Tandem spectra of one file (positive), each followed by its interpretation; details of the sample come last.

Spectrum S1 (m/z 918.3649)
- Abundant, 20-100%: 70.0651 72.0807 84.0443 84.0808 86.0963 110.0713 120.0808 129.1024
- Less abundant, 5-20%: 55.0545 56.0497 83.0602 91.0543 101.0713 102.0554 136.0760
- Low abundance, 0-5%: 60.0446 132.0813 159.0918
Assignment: Small ions: 110.0713 C5H8N3+, 91.0543 C7H7+, 86.0963 C5H12N+, 84.0808 C5H10N+, 84.0443 C4H6NO+, 72.0807 C4H10N+, 70.0651 C4H8N+, 56.0497 C3H6N+. Often a marker: 110.0713 (histidine immonium), 86.0963 (leucine or isoleucine immonium), 84.0808 (lysine or pipecolate immonium); isomers are possible. Retention time: 4.8 min.

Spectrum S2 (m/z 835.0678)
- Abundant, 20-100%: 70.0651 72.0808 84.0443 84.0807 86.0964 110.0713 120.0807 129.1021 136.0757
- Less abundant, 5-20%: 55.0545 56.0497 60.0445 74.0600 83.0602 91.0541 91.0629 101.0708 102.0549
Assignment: Small ions: 110.0713 C5H8N3+, 86.0964 C5H12N+, 84.0807 C5H10N+, 84.0443 C4H6NO+, 74.0600 C3H8NO+, 72.0808 C4H10N+, 70.0651 C4H8N+, 56.0497 C3H6N+. Often a marker: 110.0713 (histidine immonium), 86.0964 (leucine or isoleucine immonium), 84.0807 (lysine or pipecolate immonium); isomers are possible. Retention time: 4.8 min.

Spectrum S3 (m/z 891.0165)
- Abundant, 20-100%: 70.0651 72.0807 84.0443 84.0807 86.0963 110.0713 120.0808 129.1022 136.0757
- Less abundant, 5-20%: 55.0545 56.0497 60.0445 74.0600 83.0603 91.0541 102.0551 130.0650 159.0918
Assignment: Small ions: 110.0713 C5H8N3+, 86.0963 C5H12N+, 84.0807 C5H10N+, 84.0443 C4H6NO+, 72.0807 C4H10N+, 70.0651 C4H8N+, 56.0497 C3H6N+, 55.0545 C4H7+. Often a marker: 110.0713 (histidine immonium), 86.0963 (leucine or isoleucine immonium), 84.0807 (lysine or pipecolate immonium); isomers are possible. Retention time: 4.8 min.

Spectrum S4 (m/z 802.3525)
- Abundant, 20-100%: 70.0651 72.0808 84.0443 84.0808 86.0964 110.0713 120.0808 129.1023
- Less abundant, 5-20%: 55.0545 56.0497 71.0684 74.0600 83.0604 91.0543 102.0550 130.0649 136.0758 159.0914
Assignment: Small ions: 159.0914 C10H11N2+, 110.0713 C5H8N3+, 86.0964 C5H12N+, 84.0808 C5H10N+, 84.0443 C4H6NO+, 72.0808 C4H10N+, 70.0651 C4H8N+, 56.0497 C3H6N+. Often a marker: 110.0713 (histidine immonium), 86.0964 (leucine or isoleucine immonium), 84.0808 (lysine or pipecolate immonium); isomers are possible. Retention time: 4.8 min.

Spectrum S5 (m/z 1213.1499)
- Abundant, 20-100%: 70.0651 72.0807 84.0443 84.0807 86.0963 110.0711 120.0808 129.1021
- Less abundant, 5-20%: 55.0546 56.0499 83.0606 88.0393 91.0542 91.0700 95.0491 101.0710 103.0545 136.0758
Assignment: Small ions: 110.0711 C5H8N3+, 86.0963 C5H12N+, 84.0807 C5H10N+, 84.0443 C4H6NO+, 83.0606 C4H7N2+, 72.0807 C4H10N+, 70.0651 C4H8N+, 56.0499 C3H6N+. Often a marker: 110.0711 (histidine immonium), 86.0963 (leucine or isoleucine immonium), 84.0807 (lysine or pipecolate immonium); isomers are possible. Retention time: 4.8 min.

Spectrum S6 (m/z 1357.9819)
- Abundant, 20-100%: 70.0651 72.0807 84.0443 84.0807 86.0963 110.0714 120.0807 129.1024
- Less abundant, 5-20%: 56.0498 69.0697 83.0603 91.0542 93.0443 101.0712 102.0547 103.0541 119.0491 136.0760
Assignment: Small ions: 110.0714 C5H8N3+, 86.0963 C5H12N+, 84.0807 C5H10N+, 84.0443 C4H6NO+, 83.0603 C4H7N2+, 72.0807 C4H10N+, 70.0651 C4H8N+, 56.0498 C3H6N+. Often a marker: 110.0714 (histidine immonium), 86.0963 (leucine or isoleucine immonium), 84.0807 (lysine or pipecolate immonium); isomers are possible. Retention time: 4.8 min.

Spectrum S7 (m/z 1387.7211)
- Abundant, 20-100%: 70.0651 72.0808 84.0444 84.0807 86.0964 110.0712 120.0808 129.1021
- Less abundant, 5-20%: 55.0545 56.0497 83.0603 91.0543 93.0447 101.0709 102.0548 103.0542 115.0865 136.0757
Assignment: Best ion formula, uncertain: C74H95N14O13+. (p = 0.78). Retention time: 4.8 min.

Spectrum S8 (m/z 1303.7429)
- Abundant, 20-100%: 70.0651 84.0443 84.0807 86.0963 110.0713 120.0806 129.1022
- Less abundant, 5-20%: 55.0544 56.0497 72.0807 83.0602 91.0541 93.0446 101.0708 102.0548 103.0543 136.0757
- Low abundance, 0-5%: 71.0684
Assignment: Small ions: 110.0713 C5H8N3+, 91.0541 C7H7+, 86.0963 C5H12N+, 84.0807 C5H10N+, 84.0443 C4H6NO+, 72.0807 C4H10N+, 70.0651 C4H8N+, 56.0497 C3H6N+. Often a marker: 110.0713 (histidine immonium), 86.0963 (leucine or isoleucine immonium), 84.0807 (lysine or pipecolate immonium); isomers are possible. Retention time: 4.8 min.

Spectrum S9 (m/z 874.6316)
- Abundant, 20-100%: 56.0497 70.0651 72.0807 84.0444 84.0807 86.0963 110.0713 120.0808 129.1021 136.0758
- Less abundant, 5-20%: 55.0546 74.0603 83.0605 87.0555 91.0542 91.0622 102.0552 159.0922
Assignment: Likely formula C21H40N4O5 ([2M+NH4]+, ion C42H84N9O10+). This ion alone may not settle the call. (p = 0.77). Retention time: 4.8 min.

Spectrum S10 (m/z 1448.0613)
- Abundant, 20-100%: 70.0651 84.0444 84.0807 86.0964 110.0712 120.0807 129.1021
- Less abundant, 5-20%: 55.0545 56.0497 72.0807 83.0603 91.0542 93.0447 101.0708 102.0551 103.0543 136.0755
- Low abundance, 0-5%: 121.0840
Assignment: Small ions: 110.0712 C5H8N3+, 86.0964 C5H12N+, 84.0807 C5H10N+, 84.0444 C4H6NO+, 83.0603 C4H7N2+, 72.0807 C4H10N+, 70.0651 C4H8N+, 56.0497 C3H6N+. Often a marker: 110.0712 (histidine immonium), 86.0964 (leucine or isoleucine immonium), 84.0807 (lysine or pipecolate immonium); isomers are possible. Retention time: 4.9 min.

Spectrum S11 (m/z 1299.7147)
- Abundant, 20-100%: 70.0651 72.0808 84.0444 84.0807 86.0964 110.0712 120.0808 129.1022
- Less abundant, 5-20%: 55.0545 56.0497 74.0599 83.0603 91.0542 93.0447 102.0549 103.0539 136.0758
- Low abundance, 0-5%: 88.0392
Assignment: Small ions: 110.0712 C5H8N3+, 86.0964 C5H12N+, 84.0807 C5H10N+, 84.0444 C4H6NO+, 83.0603 C4H7N2+, 72.0808 C4H10N+, 70.0651 C4H8N+, 56.0497 C3H6N+. Often a marker: 110.0712 (histidine immonium), 86.0964 (leucine or isoleucine immonium), 84.0807 (lysine or pipecolate immonium); isomers are possible. Retention time: 4.9 min.

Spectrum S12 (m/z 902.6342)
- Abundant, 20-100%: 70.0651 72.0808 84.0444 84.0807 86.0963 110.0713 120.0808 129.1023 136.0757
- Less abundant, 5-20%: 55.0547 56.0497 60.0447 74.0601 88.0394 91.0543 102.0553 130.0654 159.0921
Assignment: Small ions: 110.0713 C5H8N3+, 91.0543 C7H7+, 86.0963 C5H12N+, 84.0807 C5H10N+, 84.0444 C4H6NO+, 72.0808 C4H10N+, 70.0651 C4H8N+, 56.0497 C3H6N+. Often a marker: 110.0713 (histidine immonium), 86.0963 (leucine or isoleucine immonium), 84.0807 (lysine or pipecolate immonium); isomers are possible. Retention time: 4.9 min.

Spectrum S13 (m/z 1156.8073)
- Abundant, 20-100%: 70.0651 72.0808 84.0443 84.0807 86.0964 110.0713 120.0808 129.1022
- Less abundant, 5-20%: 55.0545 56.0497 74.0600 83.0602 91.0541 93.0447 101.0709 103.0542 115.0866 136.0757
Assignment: Small ions: 110.0713 C5H8N3+, 91.0541 C7H7+, 86.0964 C5H12N+, 84.0807 C5H10N+, 84.0443 C4H6NO+, 72.0808 C4H10N+, 70.0651 C4H8N+, 56.0497 C3H6N+. Often a marker: 110.0713 (histidine immonium), 86.0964 (leucine or isoleucine immonium), 84.0807 (lysine or pipecolate immonium); isomers are possible. Retention time: 4.9 min.

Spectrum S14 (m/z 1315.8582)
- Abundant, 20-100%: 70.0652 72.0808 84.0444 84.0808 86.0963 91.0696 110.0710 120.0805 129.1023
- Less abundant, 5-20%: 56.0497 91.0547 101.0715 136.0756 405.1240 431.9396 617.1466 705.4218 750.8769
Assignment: Small ions: 110.0710 C5H8N3+, 91.0547 C7H7+, 86.0963 C5H12N+, 84.0808 C5H10N+, 84.0444 C4H6NO+, 72.0808 C4H10N+, 70.0652 C4H8N+, 56.0497 C3H6N+. Often a marker: 110.0710 (histidine immonium), 86.0963 (leucine or isoleucine immonium), 84.0808 (lysine or pipecolate immonium); isomers are possible. Retention time: 4.9 min.

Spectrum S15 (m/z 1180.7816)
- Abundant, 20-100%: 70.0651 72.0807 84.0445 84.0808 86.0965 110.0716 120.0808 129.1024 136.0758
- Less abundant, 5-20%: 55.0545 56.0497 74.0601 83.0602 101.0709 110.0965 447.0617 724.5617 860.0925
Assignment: Small ions: 110.0716 C5H8N3+, 86.0965 C5H12N+, 84.0808 C5H10N+, 84.0445 C4H6NO+, 72.0807 C4H10N+, 70.0651 C4H8N+, 56.0497 C3H6N+, 55.0545 C4H7+. Often a marker: 110.0716 (histidine immonium), 86.0965 (leucine or isoleucine immonium), 84.0808 (lysine or pipecolate immonium); isomers are possible. Retention time: 4.9 min.

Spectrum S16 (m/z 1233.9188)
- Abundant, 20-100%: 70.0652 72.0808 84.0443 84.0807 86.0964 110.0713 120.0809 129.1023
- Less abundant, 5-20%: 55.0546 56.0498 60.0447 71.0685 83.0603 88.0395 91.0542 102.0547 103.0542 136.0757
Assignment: Small ions: 110.0713 C5H8N3+, 103.0542 C8H7+, 86.0964 C5H12N+, 84.0807 C5H10N+, 84.0443 C4H6NO+, 72.0808 C4H10N+, 70.0652 C4H8N+, 56.0498 C3H6N+. Often a marker: 110.0713 (histidine immonium), 86.0964 (leucine or isoleucine immonium), 84.0807 (lysine or pipecolate immonium); isomers are possible. Retention time: 4.9 min.

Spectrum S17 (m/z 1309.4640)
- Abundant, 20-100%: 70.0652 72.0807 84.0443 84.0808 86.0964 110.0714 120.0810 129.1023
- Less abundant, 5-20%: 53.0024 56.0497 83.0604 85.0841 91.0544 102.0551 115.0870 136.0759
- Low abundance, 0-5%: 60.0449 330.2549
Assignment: Small ions: 110.0714 C5H8N3+, 86.0964 C5H12N+, 84.0808 C5H10N+, 84.0443 C4H6NO+, 83.0604 C4H7N2+, 72.0807 C4H10N+, 70.0652 C4H8N+, 56.0497 C3H6N+. Often a marker: 110.0714 (histidine immonium), 86.0964 (leucine or isoleucine immonium), 84.0808 (lysine or pipecolate immonium); isomers are possible. Retention time: 4.9 min.

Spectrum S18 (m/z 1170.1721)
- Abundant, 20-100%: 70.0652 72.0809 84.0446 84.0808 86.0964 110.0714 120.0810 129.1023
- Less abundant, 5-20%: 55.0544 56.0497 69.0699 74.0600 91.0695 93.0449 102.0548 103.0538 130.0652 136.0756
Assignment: Small ions: 110.0714 C5H8N3+, 103.0538 C8H7+, 86.0964 C5H12N+, 84.0808 C5H10N+, 84.0446 C4H6NO+, 72.0809 C4H10N+, 70.0652 C4H8N+, 56.0497 C3H6N+. Often a marker: 110.0714 (histidine immonium), 86.0964 (leucine or isoleucine immonium), 84.0808 (lysine or pipecolate immonium); isomers are possible. Retention time: 4.9 min.

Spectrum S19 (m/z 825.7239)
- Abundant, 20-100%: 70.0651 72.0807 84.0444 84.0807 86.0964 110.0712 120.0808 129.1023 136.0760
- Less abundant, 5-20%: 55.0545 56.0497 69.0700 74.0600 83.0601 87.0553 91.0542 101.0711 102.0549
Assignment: Small ions: 110.0712 C5H8N3+, 86.0964 C5H12N+, 84.0807 C5H10N+, 84.0444 C4H6NO+, 72.0807 C4H10N+, 70.0651 C4H8N+, 56.0497 C3H6N+, 55.0545 C4H7+. Often a marker: 110.0712 (histidine immonium), 86.0964 (leucine or isoleucine immonium), 84.0807 (lysine or pipecolate immonium); isomers are possible. Retention time: 4.9 min.

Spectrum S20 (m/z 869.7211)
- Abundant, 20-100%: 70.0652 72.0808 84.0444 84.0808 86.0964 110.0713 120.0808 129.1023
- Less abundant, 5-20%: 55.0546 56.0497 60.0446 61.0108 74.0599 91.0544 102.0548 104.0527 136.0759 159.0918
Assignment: Small ions: 110.0713 C5H8N3+, 86.0964 C5H12N+, 84.0808 C5H10N+, 84.0444 C4H6NO+, 72.0808 C4H10N+, 70.0652 C4H8N+, 56.0497 C3H6N+, 55.0546 C4H7+. Often a marker: 110.0713 (histidine immonium), 86.0964 (leucine or isoleucine immonium), 84.0808 (lysine or pipecolate immonium); isomers are possible. Retention time: 4.9 min.

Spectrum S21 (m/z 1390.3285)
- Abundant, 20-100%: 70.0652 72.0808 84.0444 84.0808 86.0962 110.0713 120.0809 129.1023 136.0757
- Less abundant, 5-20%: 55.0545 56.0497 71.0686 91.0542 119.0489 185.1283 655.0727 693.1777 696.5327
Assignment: Small ions: 110.0713 C5H8N3+, 91.0542 C7H7+, 86.0962 C5H12N+, 84.0808 C5H10N+, 84.0444 C4H6NO+, 72.0808 C4H10N+, 70.0652 C4H8N+, 56.0497 C3H6N+. Often a marker: 110.0713 (histidine immonium), 86.0962 (leucine or isoleucine immonium), 84.0808 (lysine or pipecolate immonium); isomers are possible. Retention time: 4.9 min.

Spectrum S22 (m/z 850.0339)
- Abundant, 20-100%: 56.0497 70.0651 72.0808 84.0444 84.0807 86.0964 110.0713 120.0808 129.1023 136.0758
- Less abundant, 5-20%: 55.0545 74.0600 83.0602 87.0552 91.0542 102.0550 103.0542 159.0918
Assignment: Small ions: 110.0713 C5H8N3+, 86.0964 C5H12N+, 84.0807 C5H10N+, 84.0444 C4H6NO+, 72.0808 C4H10N+, 70.0651 C4H8N+, 56.0497 C3H6N+, 55.0545 C4H7+. Often a marker: 110.0713 (histidine immonium), 86.0964 (leucine or isoleucine immonium), 84.0807 (lysine or pipecolate immonium); isomers are possible. Retention time: 5.0 min.

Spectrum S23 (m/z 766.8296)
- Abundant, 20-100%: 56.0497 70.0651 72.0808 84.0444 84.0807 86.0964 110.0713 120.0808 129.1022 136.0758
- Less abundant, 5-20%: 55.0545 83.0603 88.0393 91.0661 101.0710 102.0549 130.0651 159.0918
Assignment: Small ions: 159.0918 C10H11N2+, 110.0713 C5H8N3+, 86.0964 C5H12N+, 84.0807 C5H10N+, 84.0444 C4H6NO+, 72.0808 C4H10N+, 70.0651 C4H8N+, 56.0497 C3H6N+. Often a marker: 110.0713 (histidine immonium), 86.0964 (leucine or isoleucine immonium), 84.0807 (lysine or pipecolate immonium); isomers are possible. Retention time: 5.0 min.

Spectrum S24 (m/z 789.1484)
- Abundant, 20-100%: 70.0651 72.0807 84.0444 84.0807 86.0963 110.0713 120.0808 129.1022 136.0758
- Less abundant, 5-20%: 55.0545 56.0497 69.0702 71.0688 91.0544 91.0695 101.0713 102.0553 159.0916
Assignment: Small ions: 110.0713 C5H8N3+, 86.0963 C5H12N+, 84.0807 C5H10N+, 84.0444 C4H6NO+, 72.0807 C4H10N+, 70.0651 C4H8N+, 56.0497 C3H6N+, 55.0545 C4H7+. Often a marker: 110.0713 (histidine immonium), 86.0963 (leucine or isoleucine immonium), 84.0807 (lysine or pipecolate immonium); isomers are possible. Retention time: 5.0 min.

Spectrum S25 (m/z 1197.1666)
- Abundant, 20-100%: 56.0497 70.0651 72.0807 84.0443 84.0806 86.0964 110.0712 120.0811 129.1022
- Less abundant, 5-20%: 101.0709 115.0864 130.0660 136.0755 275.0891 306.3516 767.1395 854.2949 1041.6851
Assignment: Small ions: 110.0712 C5H8N3+, 101.0709 C4H9N2O+, 86.0964 C5H12N+, 84.0806 C5H10N+, 84.0443 C4H6NO+, 72.0807 C4H10N+, 70.0651 C4H8N+, 56.0497 C3H6N+. Often a marker: 110.0712 (histidine immonium), 86.0964 (leucine or isoleucine immonium), 84.0806 (lysine or pipecolate immonium); isomers are possible. Retention time: 5.0 min.

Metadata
Source: Mus musculus
Mass spectrometer: Q Exactive
Preparation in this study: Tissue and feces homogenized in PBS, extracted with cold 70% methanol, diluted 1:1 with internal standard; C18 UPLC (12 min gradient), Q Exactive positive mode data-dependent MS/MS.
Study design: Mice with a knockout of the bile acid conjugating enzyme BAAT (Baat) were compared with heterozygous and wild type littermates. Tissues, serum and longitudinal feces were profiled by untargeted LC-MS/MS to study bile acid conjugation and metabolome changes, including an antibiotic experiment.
Material: liver
Extract: 70% methanol
Title: BAAT knockout mouse metabolome
Tags: Mouse, bile acid, BAAT
